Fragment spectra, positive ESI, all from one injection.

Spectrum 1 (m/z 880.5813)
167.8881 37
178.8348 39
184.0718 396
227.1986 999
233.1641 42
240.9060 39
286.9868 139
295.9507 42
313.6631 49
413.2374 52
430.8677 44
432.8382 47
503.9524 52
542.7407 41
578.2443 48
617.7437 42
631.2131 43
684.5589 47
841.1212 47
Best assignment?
Ion formula probably C45H87NO13P+. This scan alone may not settle the call. (p = 0.74). Observed at 26.1 min.
Fragment ions: 184.0718 = C5H15NO4P+; 227.1986 = C14H27O2+

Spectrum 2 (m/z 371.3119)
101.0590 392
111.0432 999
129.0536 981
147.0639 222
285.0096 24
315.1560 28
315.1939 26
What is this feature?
Likely Di(2-ethylhexyl) adipate, CCCCC(CC)COC(=O)CCCCC(=O)OCC(CC)CCCC (C22H42O4, [M+H]+). (p = 0.76). Observed at 26.4 min.
Fragment ions: 101.0590 = C5H9O2+; 111.0432 = C6H7O2+; 129.0536 = C6H9O3+; 147.0639 = C6H11O4+
Candidates for C22H42O4 [M+H]+, with the chance of each: Di(2-ethylhexyl) adipate, CCCCC(CC)COC(=O)CCCCC(=O)OCC(CC)CCCC: 0.76; Dioctyl adipate, CCCCCCCCOC(=O)CCCCC(=O)OCCCCCCCC: 0.07; something else: 0.17

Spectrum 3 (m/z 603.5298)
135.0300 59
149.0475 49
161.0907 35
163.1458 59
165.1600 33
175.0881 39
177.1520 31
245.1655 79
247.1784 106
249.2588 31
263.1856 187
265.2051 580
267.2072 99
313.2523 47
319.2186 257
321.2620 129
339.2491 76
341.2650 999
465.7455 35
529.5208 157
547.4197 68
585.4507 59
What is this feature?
Ion formula probably C39H71O4+. Observed at 28.0 min.

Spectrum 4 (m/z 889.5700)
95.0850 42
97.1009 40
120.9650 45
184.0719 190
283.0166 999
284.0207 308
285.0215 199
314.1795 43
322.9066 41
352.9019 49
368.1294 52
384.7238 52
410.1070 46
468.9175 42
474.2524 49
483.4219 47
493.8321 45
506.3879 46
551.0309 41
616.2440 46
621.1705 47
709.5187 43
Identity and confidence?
Ion formula probably C47H86O13P+. This scan alone may not settle the call. Observed at 28.5 min.

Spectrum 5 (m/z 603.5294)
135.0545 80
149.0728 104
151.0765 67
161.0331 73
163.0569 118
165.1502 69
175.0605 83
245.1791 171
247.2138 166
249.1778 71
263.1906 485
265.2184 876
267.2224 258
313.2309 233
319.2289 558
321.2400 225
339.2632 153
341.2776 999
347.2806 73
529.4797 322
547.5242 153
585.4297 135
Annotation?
Ion formula probably C39H71O4+. Observed at 27.0 min.

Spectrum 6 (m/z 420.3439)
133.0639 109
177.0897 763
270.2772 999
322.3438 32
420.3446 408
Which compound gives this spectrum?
Ion formula probably C26H46NO3+. This scan alone may not settle the call. (p = 0.78). Observed at 27.4 min.
Fragment ions: 133.0639 = C9H9O+; 177.0897 = C11H13O2+; 270.2772 = C17H36NO+; 420.3446 = C26H46NO3+ (precursor)

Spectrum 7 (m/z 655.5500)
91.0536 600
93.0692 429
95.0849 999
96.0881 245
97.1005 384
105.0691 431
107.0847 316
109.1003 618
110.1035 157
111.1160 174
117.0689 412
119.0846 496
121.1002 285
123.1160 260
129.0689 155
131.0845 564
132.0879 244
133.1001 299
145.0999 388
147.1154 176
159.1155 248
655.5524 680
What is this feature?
Candidate ion formulas, none certain: C45H71N2O+ (score 0.30, explains 89%). Small ions: 159.1155 C12H15+, 147.1154 C11H15+, 145.0999 C11H13+, 133.1001 C10H13+, 131.0845 C10H11+, 129.0689 C10H9+, 123.1160 C9H15+, 121.1002 C9H13+, 119.0846 C9H11+, 117.0689 C9H9+, 111.1160 C8H15+, 109.1003 C8H13+, 107.0847 C8H11+, 105.0691 C8H9+, 97.1005 C7H13+, 95.0849 C7H11+, 93.0692 C7H9+, 91.0536 C7H7+. Possible markers: 91.0536 (benzyl or tropylium). Observed at 26.8 min.

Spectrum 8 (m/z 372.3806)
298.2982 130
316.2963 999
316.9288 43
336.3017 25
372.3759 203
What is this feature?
The ion is C23H50NO2+. This scan alone may not settle the call. Some main peaks are unassigned, so the spectrum may be mixed. Observed at 28.7 min.

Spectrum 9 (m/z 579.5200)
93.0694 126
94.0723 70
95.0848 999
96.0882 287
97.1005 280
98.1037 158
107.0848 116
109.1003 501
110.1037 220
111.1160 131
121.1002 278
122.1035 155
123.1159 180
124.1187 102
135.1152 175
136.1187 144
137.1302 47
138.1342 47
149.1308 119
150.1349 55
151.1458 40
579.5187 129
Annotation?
Candidate ion formulas, none certain: C39H67N2O+ (score 0.16, explains 59%). Small ions: 149.1308 C11H17+, 135.1152 C10H15+, 123.1159 C9H15+, 121.1002 C9H13+, 111.1160 C8H15+, 109.1003 C8H13+, 107.0848 C8H11+, 97.1005 C7H13+, 95.0848 C7H11+, 93.0694 C7H9+. Observed at 26.1 min.

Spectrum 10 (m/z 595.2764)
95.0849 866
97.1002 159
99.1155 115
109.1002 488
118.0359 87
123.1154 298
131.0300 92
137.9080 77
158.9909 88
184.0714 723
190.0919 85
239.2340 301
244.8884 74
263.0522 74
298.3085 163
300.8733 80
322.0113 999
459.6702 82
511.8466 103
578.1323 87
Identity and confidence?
Small ions: 123.1154 C9H15+, 109.1002 C8H13+, 99.1155 C7H15+, 97.1002 C7H13+, 95.0849 C7H11+. Observed at 27.7 min.

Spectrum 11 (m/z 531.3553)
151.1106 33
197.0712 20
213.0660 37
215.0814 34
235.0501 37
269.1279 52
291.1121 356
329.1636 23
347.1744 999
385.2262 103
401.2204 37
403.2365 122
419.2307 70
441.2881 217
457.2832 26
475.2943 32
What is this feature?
Likely formula C32H51O4P ([M+H]+, ion C32H52O4P+). (p = 0.74). Observed at 28.6 min.
Fragment ions: 269.1279 = C14H22O3P+; 291.1121 = C16H20O3P+; 347.1744 = C20H28O3P+; 403.2365 = C24H36O3P+; 419.2307 = C24H36O4P+
Candidates for C32H51O4P [M+H]+, with the chance of each: CC(C)(C)c1ccc(OP(OCCCCO)Oc2ccc(C(C)(C)C)cc2C(C)(C)C)c(C(C)(C)C)c1 (in silico): 0.15; something else: 0.85

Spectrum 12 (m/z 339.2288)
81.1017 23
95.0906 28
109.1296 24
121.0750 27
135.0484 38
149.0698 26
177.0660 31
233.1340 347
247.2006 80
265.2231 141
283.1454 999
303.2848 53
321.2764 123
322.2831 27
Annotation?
The ion is C23H31O2+. This scan alone may not settle the call. Some main peaks are unassigned, so the spectrum may be mixed. Observed at 28.5 min.

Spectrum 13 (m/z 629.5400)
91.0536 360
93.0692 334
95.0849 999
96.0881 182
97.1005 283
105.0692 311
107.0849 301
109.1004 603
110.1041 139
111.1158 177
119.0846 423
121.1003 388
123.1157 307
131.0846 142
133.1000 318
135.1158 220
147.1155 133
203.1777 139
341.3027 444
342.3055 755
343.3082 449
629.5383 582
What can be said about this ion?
Small ions: 147.1155 C11H15+, 135.1158 C10H15+, 133.1000 C10H13+, 131.0846 C10H11+, 123.1157 C9H15+, 121.1003 C9H13+, 119.0846 C9H11+, 111.1158 C8H15+, 109.1004 C8H13+, 107.0849 C8H11+, 105.0692 C8H9+, 97.1005 C7H13+, 95.0849 C7H11+, 93.0692 C7H9+, 91.0536 C7H7+. Possible markers: 91.0536 (benzyl or tropylium). Observed at 26.3 min.

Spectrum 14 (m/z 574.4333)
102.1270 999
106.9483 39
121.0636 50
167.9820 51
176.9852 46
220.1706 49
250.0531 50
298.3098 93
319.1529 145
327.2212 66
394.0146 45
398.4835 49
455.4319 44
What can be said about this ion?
Small ions: 121.0636 C8H9O+, 102.1270 C6H16N+. Observed at 27.8 min.

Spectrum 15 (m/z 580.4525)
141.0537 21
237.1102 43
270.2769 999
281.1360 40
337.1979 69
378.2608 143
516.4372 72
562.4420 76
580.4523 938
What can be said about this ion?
Ion formula probably C34H62NO6+. This scan alone may not settle the call. (p = 0.78). Observed at 27.1 min.
Fragment ions: 237.1102 = C13H17O4+; 270.2769 = C17H36NO+; 337.1979 = C19H29O5+; 378.2608 = C22H36NO4+; 516.4372 = C33H58NO3+ (loss of CH2O2 + H2O); 562.4420 = C34H60NO5+ (loss of H2O); 580.4523 = C34H62NO6+ (precursor)

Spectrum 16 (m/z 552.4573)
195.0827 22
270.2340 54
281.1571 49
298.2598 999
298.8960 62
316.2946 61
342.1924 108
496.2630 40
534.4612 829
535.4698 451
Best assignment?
Ion formula probably C33H62NO5+. This scan alone may not settle the call. Some main peaks are unassigned, so the spectrum may be mixed. Observed at 28.1 min.

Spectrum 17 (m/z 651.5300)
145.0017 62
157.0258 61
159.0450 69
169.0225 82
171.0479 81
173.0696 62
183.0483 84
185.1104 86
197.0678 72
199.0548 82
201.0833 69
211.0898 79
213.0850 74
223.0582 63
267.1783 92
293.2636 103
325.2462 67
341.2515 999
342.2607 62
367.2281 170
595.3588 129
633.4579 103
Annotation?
The ion is C43H71O4+. This scan alone may not settle the call. Some main peaks are unassigned, so the spectrum may be mixed. Observed at 27.0 min.

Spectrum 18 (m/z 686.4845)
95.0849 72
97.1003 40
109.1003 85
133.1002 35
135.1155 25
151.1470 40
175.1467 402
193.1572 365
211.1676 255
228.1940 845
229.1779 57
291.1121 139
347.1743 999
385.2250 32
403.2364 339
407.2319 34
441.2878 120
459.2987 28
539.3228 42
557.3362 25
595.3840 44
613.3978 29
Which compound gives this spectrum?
Candidate ion formulas, none certain: C41H69NO5P+ (score 0.31, explains 94%). Small ions: 109.1003 C8H13+, 95.0849 C7H11+. Observed at 26.4 min.

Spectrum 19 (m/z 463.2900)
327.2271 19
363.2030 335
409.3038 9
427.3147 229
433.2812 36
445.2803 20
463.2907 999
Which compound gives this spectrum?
Mass differences fit CH2O to 433.2812, HCl to 427.3147. Observed at 28.1 min.

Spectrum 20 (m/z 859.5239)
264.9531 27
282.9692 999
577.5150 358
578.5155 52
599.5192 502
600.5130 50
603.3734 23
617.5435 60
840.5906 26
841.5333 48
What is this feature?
Ion formula probably C43H81NaO13P+. This scan alone may not settle the call. Observed at 26.2 min.

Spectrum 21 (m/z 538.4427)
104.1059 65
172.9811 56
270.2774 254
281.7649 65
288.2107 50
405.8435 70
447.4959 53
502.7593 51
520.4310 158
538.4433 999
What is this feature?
Ion formula probably C32H60NO5+. (p = 0.66). Observed at 26.9 min.
Fragment ions: 104.1059 = C5H14NO+; 270.2774 = C17H36NO+; 520.4310 = C32H58NO4+ (loss of H2O); 538.4433 = C32H60NO5+ (precursor)

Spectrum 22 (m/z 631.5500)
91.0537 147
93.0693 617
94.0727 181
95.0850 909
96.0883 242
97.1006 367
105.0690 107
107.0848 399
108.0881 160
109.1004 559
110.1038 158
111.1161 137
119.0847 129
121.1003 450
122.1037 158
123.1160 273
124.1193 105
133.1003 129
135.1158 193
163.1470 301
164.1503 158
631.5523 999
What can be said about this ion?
Candidate ion formulas, none certain: C43H71N2O+ (score 0.12, explains 75%). Small ions: 163.1470 C12H19+, 135.1158 C10H15+, 133.1003 C10H13+, 123.1160 C9H15+, 121.1003 C9H13+, 119.0847 C9H11+, 111.1161 C8H15+, 109.1004 C8H13+, 107.0848 C8H11+, 105.0690 C8H9+, 97.1006 C7H13+, 95.0850 C7H11+, 93.0693 C7H9+, 91.0537 C7H7+. Possible markers: 91.0537 (benzyl or tropylium). Observed at 27.4 min.

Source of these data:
Sample origin: Homo sapiens
Instrument: LTQ Orbitrap Velos
Preparation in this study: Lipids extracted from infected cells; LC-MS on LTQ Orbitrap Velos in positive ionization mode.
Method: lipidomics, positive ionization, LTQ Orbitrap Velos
Material: cells
Strain: 2B4
Time: 36 h post-infection
Treatment: icSARS-CoV infection
Dose: MOI 5
Title: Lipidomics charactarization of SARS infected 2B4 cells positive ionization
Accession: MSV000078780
